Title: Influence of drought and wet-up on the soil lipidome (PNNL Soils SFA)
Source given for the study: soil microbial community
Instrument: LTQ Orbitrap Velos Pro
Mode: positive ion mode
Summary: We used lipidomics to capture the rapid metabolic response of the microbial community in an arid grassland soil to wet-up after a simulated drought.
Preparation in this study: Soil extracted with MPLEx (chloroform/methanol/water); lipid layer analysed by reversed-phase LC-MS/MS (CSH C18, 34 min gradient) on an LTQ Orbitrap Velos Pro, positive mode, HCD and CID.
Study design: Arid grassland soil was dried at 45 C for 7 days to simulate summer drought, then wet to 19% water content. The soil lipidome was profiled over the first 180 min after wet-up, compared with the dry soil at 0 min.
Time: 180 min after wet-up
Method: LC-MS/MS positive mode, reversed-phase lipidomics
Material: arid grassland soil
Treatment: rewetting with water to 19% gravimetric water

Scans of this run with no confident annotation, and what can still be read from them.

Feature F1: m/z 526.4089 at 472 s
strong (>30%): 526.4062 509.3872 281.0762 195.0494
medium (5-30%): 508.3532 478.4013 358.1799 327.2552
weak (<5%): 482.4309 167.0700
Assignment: The ion is C30H56NO6+. A better scan would help confirm this. Much of the strong signal is not assigned to this ion.

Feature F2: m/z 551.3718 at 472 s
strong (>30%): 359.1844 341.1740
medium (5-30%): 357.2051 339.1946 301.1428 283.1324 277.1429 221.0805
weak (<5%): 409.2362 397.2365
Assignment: C35H51O5+; most likely C35H50O5 as [M+H]+. No structure assigned. Confidence 0.75.
Fragment ions: 221.0805: C12H13O4+; 277.1429: C16H21O4+; 283.1324: C18H19O3+; 301.1428: C18H21O4+; 339.1946: C22H27O3+; 341.1740: C21H25O4+; 357.2051: C22H29O4+; 359.1844: C21H27O5+; 397.2365: C25H33O4+; 409.2362: C26H33O4+

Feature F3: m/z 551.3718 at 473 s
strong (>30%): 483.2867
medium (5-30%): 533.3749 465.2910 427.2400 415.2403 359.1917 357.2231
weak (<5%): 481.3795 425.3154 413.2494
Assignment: Tentative composition C35H51O5+. A better scan would help confirm this. Much of the strong signal is not assigned to this ion.

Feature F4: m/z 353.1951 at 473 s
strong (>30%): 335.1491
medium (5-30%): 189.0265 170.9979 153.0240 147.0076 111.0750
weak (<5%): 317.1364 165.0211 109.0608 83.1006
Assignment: The ion is C19H29O6+. A better scan would help confirm this. Much of the strong signal is not assigned to this ion.

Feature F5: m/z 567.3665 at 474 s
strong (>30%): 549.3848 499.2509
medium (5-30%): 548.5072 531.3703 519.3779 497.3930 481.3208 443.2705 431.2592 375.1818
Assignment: The ion is C35H51O6+. A better scan would help confirm this. Much of the strong signal is not assigned to this ion.

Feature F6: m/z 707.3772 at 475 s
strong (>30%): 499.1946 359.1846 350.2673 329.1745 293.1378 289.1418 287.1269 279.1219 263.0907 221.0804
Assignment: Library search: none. No confident formula.

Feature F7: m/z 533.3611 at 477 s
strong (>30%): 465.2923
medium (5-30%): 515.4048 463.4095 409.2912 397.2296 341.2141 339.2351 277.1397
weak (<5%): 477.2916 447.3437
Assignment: Tentative composition C35H49O4+. Another ion of the same compound would help confirm this. Much of the strong signal is not assigned to this ion.

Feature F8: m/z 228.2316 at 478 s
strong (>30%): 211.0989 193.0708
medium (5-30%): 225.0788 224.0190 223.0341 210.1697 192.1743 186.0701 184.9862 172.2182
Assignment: Tentative composition C14H30NO+. A better scan would help confirm this. Much of the strong signal is not assigned to this ion.
